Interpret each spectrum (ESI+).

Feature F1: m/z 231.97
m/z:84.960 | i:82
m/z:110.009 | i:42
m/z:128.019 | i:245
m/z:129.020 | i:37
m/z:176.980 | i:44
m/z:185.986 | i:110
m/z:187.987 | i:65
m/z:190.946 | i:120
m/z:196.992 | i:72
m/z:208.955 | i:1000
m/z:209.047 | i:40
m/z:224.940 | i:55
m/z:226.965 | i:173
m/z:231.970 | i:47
Likely inorganic or metal-containing ion. (p = 0.80). tR 0.6 min.

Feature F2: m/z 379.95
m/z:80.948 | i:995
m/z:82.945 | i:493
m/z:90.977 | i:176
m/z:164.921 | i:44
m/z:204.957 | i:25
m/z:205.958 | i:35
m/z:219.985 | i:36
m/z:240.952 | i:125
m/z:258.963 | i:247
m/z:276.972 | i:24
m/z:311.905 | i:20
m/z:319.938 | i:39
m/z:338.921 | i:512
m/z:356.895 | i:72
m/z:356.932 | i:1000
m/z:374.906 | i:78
Likely inorganic or metal-containing ion. (p = 0.80). tR 0.6 min.

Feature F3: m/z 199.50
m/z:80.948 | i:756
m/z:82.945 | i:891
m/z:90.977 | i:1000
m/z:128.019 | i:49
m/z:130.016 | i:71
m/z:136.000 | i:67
Likely inorganic or metal-containing ion. (p = 0.65). tR 0.6 min.

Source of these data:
Source given for the study: environmental samples
Mass spectrometer: Q Exactive
Study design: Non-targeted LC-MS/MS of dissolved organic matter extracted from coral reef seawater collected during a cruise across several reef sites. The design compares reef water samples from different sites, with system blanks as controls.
Setting: coral reef
Material: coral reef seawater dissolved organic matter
Extract: PPL solid phase extraction
Data set: Coral Reef DOM - HRAMP
Accession: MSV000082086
